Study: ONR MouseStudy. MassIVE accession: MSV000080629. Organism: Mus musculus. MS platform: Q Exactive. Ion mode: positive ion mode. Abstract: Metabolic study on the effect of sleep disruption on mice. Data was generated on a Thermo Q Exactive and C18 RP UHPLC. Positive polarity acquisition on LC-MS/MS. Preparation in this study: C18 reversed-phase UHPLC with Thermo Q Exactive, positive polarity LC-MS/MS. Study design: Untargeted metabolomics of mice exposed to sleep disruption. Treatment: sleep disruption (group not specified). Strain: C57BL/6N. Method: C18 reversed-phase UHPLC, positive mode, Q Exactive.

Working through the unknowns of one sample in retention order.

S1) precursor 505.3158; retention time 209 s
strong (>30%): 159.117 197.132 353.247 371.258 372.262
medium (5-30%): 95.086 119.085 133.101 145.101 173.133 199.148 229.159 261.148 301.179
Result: Ion C29H45O7+, likely [M+H]+ of C29H44O7; structure open. This scan alone may not settle the call. (p = 0.83).
Assigned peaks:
- m/z 95.086 C7H11+
- m/z 119.085 C9H11+
- m/z 145.101 C11H13+
- m/z 159.117 C12H15+
- m/z 173.133 C13H17+
- m/z 197.132 C15H17+
- m/z 199.148 C15H19+
- m/z 229.159 C16H21O+
- m/z 261.148 C16H21O3+
- m/z 301.179 C19H25O3+
- m/z 353.247 C24H33O2+ (C5H12O5 lost)
- m/z 371.258 C24H35O3+ (C5H10O4 lost)

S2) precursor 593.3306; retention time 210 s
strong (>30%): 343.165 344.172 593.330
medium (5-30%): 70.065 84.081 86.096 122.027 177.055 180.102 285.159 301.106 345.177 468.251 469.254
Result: Ion C33H45N4O6+, likely [M+H]+ of C33H44N4O6; structure open. Likely class: Tetrapyrroles and derivatives. (p = 0.72).
Structure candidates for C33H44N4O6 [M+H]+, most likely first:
- 0.16 CCC1=C(C)C(Cc2[nH]c(C=C3N=C(CC4NC(=O)C(C)C4CC)C(C)=C3CCC(=O)O)c(CCC(=O)O)c2C)NC1=O (in silico)
- 0.84 none of these
Assigned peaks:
- m/z 70.065 C4H8N+
- m/z 84.081 C5H10N+
- m/z 86.096 C5H12N+
- m/z 177.055 C10H9O3+
- m/z 180.102 C10H14NO2+
- m/z 285.159 C17H21N2O2+
- m/z 343.165 C19H23N2O4+
- m/z 344.172 C19H24N2O4+•
- m/z 593.330 C33H45N4O6+ precursor

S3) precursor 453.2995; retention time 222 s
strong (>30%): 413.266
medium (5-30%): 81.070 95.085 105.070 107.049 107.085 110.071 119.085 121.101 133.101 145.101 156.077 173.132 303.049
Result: Best ion formula, uncertain: C29H41O4+. This scan alone may not settle the call. (p = 0.88).
Assigned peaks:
- m/z 81.070 C6H9+
- m/z 95.085 C7H11+
- m/z 105.070 C8H9+
- m/z 107.049 C7H7O+
- m/z 107.085 C8H11+
- m/z 119.085 C9H11+
- m/z 145.101 C11H13+
- m/z 173.132 C13H17+
- m/z 413.266 C26H37O4+ (C3H4 lost)

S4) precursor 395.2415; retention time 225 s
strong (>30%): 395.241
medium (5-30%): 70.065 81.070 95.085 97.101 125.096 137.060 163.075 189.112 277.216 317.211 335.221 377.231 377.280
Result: Neutral losses: H2O to 377.231, C2H4O2 to 335.221. Low-mass fragments fit 97.101 C7H13+, 95.085 C7H11+, 81.070 C6H9+, 70.065 C4H8N+. Often a marker: 70.065 (proline immonium); isomers are possible.

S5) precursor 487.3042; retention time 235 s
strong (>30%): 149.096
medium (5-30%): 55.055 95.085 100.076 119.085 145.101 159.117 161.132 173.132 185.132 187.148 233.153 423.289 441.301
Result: The ion is C29H43O6+. This scan alone may not settle the call. (p = 0.97).
Assigned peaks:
- m/z 55.055 C4H7+
- m/z 95.085 C7H11+
- m/z 119.085 C9H11+
- m/z 145.101 C11H13+
- m/z 149.096 C10H13O+
- m/z 159.117 C12H15+
- m/z 161.132 C12H17+
- m/z 173.132 C13H17+
- m/z 185.132 C14H17+
- m/z 187.148 C14H19+
- m/z 233.153 C15H21O2+
- m/z 423.289 C28H39O3+ (CH2O2 + H2O lost)
- m/z 441.301 C28H41O4+ (CH2O2 lost)

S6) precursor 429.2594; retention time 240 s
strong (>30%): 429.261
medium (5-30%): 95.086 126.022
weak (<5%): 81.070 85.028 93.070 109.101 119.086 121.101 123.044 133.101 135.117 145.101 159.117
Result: Ion C24H38NaO5+, likely [M+Na]+ of C24H38O5; structure open. (p = 0.72).
Assigned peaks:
- m/z 81.070 C6H9+
- m/z 85.028 C4H5O2+
- m/z 93.070 C7H9+
- m/z 95.086 C7H11+
- m/z 109.101 C8H13+
- m/z 119.086 C9H11+
- m/z 123.044 C7H7O2+
- m/z 135.117 C10H15+
- m/z 145.101 C11H13+
- m/z 159.117 C12H15+
- m/z 429.261 C24H38NaO5+ precursor

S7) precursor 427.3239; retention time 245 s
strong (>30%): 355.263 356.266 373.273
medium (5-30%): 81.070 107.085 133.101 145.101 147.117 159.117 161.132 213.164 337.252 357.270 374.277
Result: Tentatively Muricholic acid, CC(CCC(=O)O)C1CCC2C3C(O)C(O)C4CC(O)CCC4(C)C3CCC12C (C24H40O5, [M+NH4]+). Likely class: Steroids and steroid derivatives. The selected precursor is its M+1 isotope peak. (p = 0.68)

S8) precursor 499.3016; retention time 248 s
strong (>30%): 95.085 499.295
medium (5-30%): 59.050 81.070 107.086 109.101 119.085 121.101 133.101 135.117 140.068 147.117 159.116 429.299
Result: Low-mass fragments fit 159.116 C12H15+, 147.117 C11H15+, 135.117 C10H15+, 119.085 C9H11+, 109.101 C8H13+, 107.086 C8H11+, 95.085 C7H11+, 81.070 C6H9+, 59.050 C3H7O+.

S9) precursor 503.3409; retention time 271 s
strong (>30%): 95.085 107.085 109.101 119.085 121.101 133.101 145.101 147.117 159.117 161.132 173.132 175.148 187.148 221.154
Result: Low-mass fragments fit 173.132 C13H17+, 161.132 C12H17+, 159.117 C12H15+, 147.117 C11H15+, 145.101 C11H13+, 119.085 C9H11+, 109.101 C8H13+, 107.085 C8H11+, 95.085 C7H11+. Tentative formulas, best first: C27H51O6S+ 0.17.

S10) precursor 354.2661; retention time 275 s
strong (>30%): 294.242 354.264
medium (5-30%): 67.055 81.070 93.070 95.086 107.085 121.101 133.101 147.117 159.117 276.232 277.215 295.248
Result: Best ion formula, uncertain: C20H36NO4+. (p = 0.80).
Assigned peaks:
- m/z 67.055 C5H7+
- m/z 81.070 C6H9+
- m/z 93.070 C7H9+
- m/z 95.086 C7H11+
- m/z 107.085 C8H11+
- m/z 147.117 C11H15+
- m/z 159.117 C12H15+ (C8H21NO4 lost)
- m/z 276.232 C18H30NO+ (C2H6O3 lost)
- m/z 277.215 C18H29O2+ (C2H7NO2 lost)
- m/z 294.242 C18H32NO2+ (C2H4O2 lost)
- m/z 354.264 C20H36NO4+ precursor

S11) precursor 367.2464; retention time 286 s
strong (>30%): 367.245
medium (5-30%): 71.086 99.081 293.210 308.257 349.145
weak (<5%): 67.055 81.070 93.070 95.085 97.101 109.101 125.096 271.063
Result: The ion is C21H35O5+. This scan alone may not settle the call. (p = 0.93).
Assigned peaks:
- m/z 67.055 C5H7+
- m/z 71.086 C5H11+
- m/z 81.070 C6H9+
- m/z 93.070 C7H9+
- m/z 95.085 C7H11+
- m/z 97.101 C7H13+
- m/z 99.081 C6H11O+
- m/z 109.101 C8H13+
- m/z 125.096 C8H13O+
- m/z 293.210 C18H29O3+ (C3H6O2 lost)
- m/z 367.245 C21H35O5+ precursor

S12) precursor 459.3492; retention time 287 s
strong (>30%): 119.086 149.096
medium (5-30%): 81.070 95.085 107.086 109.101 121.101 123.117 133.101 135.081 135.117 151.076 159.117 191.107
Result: Ion C29H47O4+, likely [M+H]+ of C29H46O4; structure open. (p = 0.79).
Assigned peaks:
- m/z 81.070 C6H9+
- m/z 95.085 C7H11+
- m/z 107.086 C8H11+
- m/z 109.101 C8H13+
- m/z 119.086 C9H11+
- m/z 123.117 C9H15+
- m/z 135.081 C9H11O+
- m/z 135.117 C10H15+
- m/z 149.096 C10H13O+
- m/z 151.076 C9H11O2+
- m/z 159.117 C12H15+
- m/z 191.107 C12H15O2+

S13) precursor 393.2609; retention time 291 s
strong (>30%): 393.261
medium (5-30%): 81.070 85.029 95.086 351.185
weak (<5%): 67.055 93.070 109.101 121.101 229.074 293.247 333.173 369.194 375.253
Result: Ion C21H38NaO5+, likely [M+Na]+ of C21H38O5; structure open. (p = 0.80).
Assigned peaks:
- m/z 67.055 C5H7+
- m/z 81.070 C6H9+
- m/z 85.029 C4H5O2+
- m/z 93.070 C7H9+
- m/z 95.086 C7H11+
- m/z 109.101 C8H13+
- m/z 375.253 C21H36NaO4+ (H2O lost)
- m/z 393.261 C21H38NaO5+ precursor

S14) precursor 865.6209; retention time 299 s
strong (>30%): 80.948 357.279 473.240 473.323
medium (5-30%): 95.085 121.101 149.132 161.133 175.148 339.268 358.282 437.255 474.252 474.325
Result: Best ion formula, uncertain: C50H86N2NaO8+. This ion alone may not settle the call. (p = 0.61).
Assigned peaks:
- m/z 95.085 C7H11+
- m/z 149.132 C11H17+
- m/z 161.133 C12H17+
- m/z 175.148 C13H19+

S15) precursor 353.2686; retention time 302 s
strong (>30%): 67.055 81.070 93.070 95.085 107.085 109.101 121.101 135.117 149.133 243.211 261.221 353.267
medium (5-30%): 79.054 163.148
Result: A weak lead: MG 18:3, C21H36O4, [M+H]+. (p = 0.57).
Assigned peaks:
- m/z 67.055 C5H7+
- m/z 79.054 C6H7+
- m/z 81.070 C6H9+
- m/z 93.070 C7H9+
- m/z 95.085 C7H11+
- m/z 107.085 C8H11+
- m/z 109.101 C8H13+
- m/z 135.117 C10H15+
- m/z 149.133 C11H17+
- m/z 163.148 C12H19+ (C9H18O4 lost)
- m/z 243.211 C18H27+ (C3H10O4 lost)
- m/z 261.221 C18H29O+ (C3H8O3 lost)
- m/z 353.267 C21H37O4+ precursor
